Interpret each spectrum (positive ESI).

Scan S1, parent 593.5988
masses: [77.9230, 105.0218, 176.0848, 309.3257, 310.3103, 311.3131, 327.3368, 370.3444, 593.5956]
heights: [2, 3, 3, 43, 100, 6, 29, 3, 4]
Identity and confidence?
[M+H]+ of C38H76N2O2; probably CCCCCCCCCCCCCCCCCC(=O)NCCNC(=O)CCCCCCCCCCCCCCCCC or a near isomer. Retention time: 10.5 min.
Structure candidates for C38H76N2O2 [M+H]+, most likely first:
- CCCCCCCCCCCCCCCCCC(=O)NCCNC(=O)CCCCCCCCCCCCCCCCC 0.75
- other 0.25

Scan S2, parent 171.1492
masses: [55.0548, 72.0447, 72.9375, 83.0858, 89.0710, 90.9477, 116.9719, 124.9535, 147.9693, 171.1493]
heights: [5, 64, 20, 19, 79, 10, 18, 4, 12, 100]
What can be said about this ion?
Assigned ions: 89.0710 C3H9N2O+, 83.0858 C6H11+, 72.0447 C3H6NO+. Tentatively 3-Cyclohexyl-1,1-dimethylurea, CN(C)C(=O)NC1CCCCC1 (C9H18N2O, [M+H]+). Retention time: 10.1 min.
Structure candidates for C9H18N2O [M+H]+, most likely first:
- 3-Cyclohexyl-1,1-dimethylurea, CN(C)C(=O)NC1CCCCC1 0.58
- other 0.42

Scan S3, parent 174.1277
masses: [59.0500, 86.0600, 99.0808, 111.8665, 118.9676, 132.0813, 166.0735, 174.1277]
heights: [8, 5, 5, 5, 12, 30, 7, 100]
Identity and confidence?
Precursor loses C3H6 to 132.0813. Likely formula C12H15N ([M+H]+, ion C12H16N+). Retention time: 10.1 min.

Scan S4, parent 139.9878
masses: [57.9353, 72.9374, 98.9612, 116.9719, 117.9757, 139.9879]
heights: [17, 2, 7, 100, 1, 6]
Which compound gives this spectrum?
Reads as inorganic or metal-containing ion. Retention time: 10.1 min.

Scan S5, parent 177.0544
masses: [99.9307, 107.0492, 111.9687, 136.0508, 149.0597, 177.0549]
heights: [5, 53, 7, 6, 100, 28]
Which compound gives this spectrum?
Precursor loses CO to 149.0597. Assigned ions: 149.0597 C9H9O2+, 107.0492 C7H7O+. Likely formula C10H8O3 ([M+H]+, ion C10H9O3+). Retention time: 10.1 min.
Structure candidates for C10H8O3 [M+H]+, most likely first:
- 5-methoxyindene-1,3-dione, COc1ccc2c(c1)C(=O)CC2=O 0.08
- 4H-chromen-7-yl formate, O=COc1ccc2c(c1)OC=CC2 0.05
- [4-(3-oxoprop-1-enyl)phenyl] formate, O=CC=Cc1ccc(OC=O)cc1 0.04
- other 0.83

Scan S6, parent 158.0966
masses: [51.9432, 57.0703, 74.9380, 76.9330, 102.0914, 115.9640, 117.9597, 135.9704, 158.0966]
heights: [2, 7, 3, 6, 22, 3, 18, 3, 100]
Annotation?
Reads as inorganic or metal-containing ion. A better scan would help confirm this. Retention time: 9.7 min.

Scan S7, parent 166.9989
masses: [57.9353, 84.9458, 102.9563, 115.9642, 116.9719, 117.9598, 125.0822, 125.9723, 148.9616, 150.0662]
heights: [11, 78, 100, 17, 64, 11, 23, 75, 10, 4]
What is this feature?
Reads as inorganic or metal-containing ion. Retention time: 9.8 min.

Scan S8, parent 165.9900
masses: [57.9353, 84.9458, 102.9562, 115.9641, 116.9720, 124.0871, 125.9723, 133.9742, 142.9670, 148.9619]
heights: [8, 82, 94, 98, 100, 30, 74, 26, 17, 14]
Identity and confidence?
Reads as inorganic or metal-containing ion. Retention time: 9.8 min.

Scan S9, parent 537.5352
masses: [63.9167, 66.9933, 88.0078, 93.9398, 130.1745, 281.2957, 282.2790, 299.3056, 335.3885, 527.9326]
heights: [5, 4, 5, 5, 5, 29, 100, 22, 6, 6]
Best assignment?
[M+H]+ of C34H68N2O2; probably N-[2-(hexadecanoylamino)ethyl]hexadecanamide, CCCCCCCCCCCCCCCC(=O)NCCNC(=O)CCCCCCCCCCCCCCC or a near isomer. Retention time: 9.9 min.
Structure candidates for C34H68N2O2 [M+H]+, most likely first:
- N-[2-(hexadecanoylamino)ethyl]hexadecanamide, CCCCCCCCCCCCCCCC(=O)NCCNC(=O)CCCCCCCCCCCCCCC 0.71
- 2-hexyl-N-[2-(2-hexyldecanoylamino)ethyl]decanamide, CCCCCCCCC(CCCCCC)C(=O)NCCNC(=O)C(CCCCCC)CCCCCCCC 0.04
- other 0.25

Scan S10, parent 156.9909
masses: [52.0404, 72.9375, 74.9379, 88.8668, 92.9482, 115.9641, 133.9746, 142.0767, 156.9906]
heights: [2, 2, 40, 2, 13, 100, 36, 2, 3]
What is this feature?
Reads as inorganic or metal-containing ion. Retention time: 9.8 min.

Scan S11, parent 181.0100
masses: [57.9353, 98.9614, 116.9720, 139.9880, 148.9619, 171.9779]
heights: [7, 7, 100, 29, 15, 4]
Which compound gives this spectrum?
Reads as inorganic or metal-containing ion. Retention time: 10.5 min.

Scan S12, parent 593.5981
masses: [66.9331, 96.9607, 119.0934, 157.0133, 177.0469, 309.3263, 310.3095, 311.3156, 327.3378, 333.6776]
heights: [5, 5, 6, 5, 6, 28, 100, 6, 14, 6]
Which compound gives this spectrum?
[M+H]+ of C38H76N2O2; probably CCCCCCCCCCCCCCCCCC(=O)NCCNC(=O)CCCCCCCCCCCCCCCCC or a near isomer. Retention time: 10.0 min.
Structure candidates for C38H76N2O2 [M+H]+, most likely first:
- CCCCCCCCCCCCCCCCCC(=O)NCCNC(=O)CCCCCCCCCCCCCCCCC 0.74
- other 0.26

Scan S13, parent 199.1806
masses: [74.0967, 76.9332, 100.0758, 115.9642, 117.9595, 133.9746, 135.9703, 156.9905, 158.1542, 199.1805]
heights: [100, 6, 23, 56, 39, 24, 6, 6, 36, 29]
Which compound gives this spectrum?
Ion formula probably C11H23N2O+. Likely class: Organic carbonic acids and derivatives. Retention time: 10.2 min.

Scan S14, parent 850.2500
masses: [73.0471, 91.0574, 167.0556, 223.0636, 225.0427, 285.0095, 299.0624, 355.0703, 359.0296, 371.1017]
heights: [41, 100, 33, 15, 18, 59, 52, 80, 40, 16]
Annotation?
Reads as siloxane background ion. Retention time: 9.9 min.

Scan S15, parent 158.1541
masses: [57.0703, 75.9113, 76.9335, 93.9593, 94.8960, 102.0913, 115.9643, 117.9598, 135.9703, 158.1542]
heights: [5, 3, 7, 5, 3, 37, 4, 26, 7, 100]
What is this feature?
Precursor loses C4H8 to 102.0913. Likely formula C9H19NO ([M+H]+, ion C9H20NO+). Retention time: 10.2 min.

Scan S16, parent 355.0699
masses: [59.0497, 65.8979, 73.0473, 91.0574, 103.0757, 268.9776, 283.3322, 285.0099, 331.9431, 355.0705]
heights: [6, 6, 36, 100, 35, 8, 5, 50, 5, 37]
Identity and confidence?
Reads as siloxane background ion. Retention time: 9.9 min.

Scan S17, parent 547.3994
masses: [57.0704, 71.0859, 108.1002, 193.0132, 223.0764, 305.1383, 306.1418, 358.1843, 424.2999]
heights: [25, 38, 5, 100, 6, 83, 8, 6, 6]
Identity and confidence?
Likely formula C33H54O6 ([M+H]+, ion C33H55O6+). Retention time: 10.2 min.
Structure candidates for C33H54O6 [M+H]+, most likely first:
- Tris(2-ethylhexyl)trimellitate, CCCCC(CC)COC(=O)c1ccc(C(=O)OCC(CC)CCCC)c(C(=O)OCC(CC)CCCC)c1 0.30
- tris(6-methylheptyl) benzene-1,2,4-tricarboxylate, CC(C)CCCCCOC(=O)c1ccc(C(=O)OCCCCCC(C)C)c(C(=O)OCCCCCC(C)C)c1 0.12
- trioctyl benzene-1,2,4-tricarboxylate, CCCCCCCCOC(=O)c1ccc(C(=O)OCCCCCCCC)c(C(=O)OCCCCCCCC)c1 0.11
- tris(2-ethylhexyl) benzene-1,2,3-tricarboxylate, CCCCC(CC)COC(=O)c1cccc(C(=O)OCC(CC)CCCC)c1C(=O)OCC(CC)CCCC 0.04
- tris(6-methylheptyl) benzene-1,2,3-tricarboxylate, CC(C)CCCCCOC(=O)c1cccc(C(=O)OCCCCCC(C)C)c1C(=O)OCCCCCC(C)C 0.04
- other 0.39

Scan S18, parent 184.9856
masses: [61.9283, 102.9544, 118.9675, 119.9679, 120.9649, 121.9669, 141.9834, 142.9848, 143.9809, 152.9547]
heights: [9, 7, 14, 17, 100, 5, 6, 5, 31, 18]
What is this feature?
Reads as inorganic or metal-containing ion. Retention time: 9.7 min.

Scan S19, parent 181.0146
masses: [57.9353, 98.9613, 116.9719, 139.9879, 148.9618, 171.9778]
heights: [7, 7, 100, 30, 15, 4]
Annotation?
Reads as inorganic or metal-containing ion. Retention time: 10.0 min.

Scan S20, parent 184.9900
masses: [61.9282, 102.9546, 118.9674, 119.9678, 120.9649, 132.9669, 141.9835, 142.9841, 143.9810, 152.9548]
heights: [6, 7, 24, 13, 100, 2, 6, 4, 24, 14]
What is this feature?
Reads as inorganic or metal-containing ion. Retention time: 10.2 min.

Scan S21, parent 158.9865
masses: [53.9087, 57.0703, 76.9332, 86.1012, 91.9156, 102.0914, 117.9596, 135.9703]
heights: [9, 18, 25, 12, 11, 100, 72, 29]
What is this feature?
Reads as inorganic or metal-containing ion. Retention time: 10.6 min.

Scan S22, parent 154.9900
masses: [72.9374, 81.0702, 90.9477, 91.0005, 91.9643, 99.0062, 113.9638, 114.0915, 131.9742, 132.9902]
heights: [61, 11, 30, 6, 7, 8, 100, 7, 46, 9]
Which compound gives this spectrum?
Reads as inorganic or metal-containing ion. Retention time: 9.8 min.

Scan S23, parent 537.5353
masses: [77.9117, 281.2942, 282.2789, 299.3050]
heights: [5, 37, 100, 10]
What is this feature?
[M+H]+ of C34H68N2O2; probably N-[2-(hexadecanoylamino)ethyl]hexadecanamide, CCCCCCCCCCCCCCCC(=O)NCCNC(=O)CCCCCCCCCCCCCCC or a near isomer. Likely class: Fatty Acyls. Retention time: 10.4 min.
Structure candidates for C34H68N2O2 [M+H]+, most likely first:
- N-[2-(hexadecanoylamino)ethyl]hexadecanamide, CCCCCCCCCCCCCCCC(=O)NCCNC(=O)CCCCCCCCCCCCCCC 0.73
- 2-hexyl-N-[2-(2-hexyldecanoylamino)ethyl]decanamide, CCCCCCCCC(CCCCCC)C(=O)NCCNC(=O)C(CCCCCC)CCCCCCCC 0.04
- other 0.23

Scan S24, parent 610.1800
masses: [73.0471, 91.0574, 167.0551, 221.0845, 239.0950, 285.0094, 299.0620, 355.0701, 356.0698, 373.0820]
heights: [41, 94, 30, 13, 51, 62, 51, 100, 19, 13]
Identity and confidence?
Reads as siloxane background ion. Retention time: 10.4 min.

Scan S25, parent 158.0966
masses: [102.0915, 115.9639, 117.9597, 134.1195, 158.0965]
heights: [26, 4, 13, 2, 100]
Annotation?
Reads as inorganic or metal-containing ion. A better scan would help confirm this. Retention time: 10.2 min.

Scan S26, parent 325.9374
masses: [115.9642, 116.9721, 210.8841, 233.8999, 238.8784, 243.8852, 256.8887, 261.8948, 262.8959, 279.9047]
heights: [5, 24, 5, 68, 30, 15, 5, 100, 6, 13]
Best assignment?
Reads as inorganic or metal-containing ion. Retention time: 10.1 min.

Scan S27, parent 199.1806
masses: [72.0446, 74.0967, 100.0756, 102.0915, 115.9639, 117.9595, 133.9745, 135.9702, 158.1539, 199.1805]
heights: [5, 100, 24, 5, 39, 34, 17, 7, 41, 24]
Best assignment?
Ion formula probably C11H23N2O+. Retention time: 9.7 min.

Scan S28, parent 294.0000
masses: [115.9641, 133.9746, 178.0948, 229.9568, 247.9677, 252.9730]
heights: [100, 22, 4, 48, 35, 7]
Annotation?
Reads as inorganic or metal-containing ion. Retention time: 9.8 min.

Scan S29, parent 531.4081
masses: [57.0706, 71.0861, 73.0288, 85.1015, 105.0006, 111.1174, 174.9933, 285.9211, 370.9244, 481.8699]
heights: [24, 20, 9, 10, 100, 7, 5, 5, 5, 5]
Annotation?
[M+H]+ of C30H58O5S; probably CCCCCCCCCCCCOC(=O)CCSCCC(=O)OCCCCCCC(O)CCCCC or a near isomer. Retention time: 9.7 min.
Structure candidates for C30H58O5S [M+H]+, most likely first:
- Didodecyl 3,3'-sulphinylbispropionate, CCCCCCCCCCCCOC(=O)CC[S+]([O-])CCC(=O)OCCCCCCCCCCCC 0.30
- CCCCCCCCCCCCOC(=O)CCSCCC(=O)OCCCCCCC(O)CCCCC 0.05
- CCCCCCCCCCCCOC(=O)CCSCC(O)C(=O)OCCCCCCCCCCCC 0.04
- CC(C)CCCCCCCCCOC(=O)CC[S+]([O-])CCC(=O)OCCCCCCCCCC(C)C (in silico) 0.03
- CCCCCCCCCCCCOC(=O)CCSCCC(=O)OCCCCCCCCCCCCO (in silico) 0.03
- other 0.55

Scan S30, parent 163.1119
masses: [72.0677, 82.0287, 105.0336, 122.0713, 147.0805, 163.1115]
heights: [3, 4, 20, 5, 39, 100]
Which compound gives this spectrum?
Fragment formulas: 147.0805 C10H11O+, 105.0336 C7H5O+. Likely formula C11H14O ([M+H]+, ion C11H15O+). Retention time: 10.1 min.
Structure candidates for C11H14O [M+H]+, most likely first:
- 4'-Isopropylacetophenone, CC(=O)c1ccc(C(C)C)cc1 0.44
- 1-(4-propylphenyl)ethanone, CCCc1ccc(C(C)=O)cc1 0.13
- other 0.43

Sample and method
Source given for the study: C57BL/6N
Instrument: Q Exactive
Study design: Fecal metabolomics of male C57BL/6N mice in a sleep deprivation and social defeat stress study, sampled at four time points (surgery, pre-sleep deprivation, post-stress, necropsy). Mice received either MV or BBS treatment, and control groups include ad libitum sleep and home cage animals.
This injection: extract: methanol-water (1:1); method: C18 reverse phase, positive mode, Q Exactive; time: pre sleep deprivation; latitude and longitude as deposited: 42.06 N, 87.67 W
Title: ONR Primary - Stool
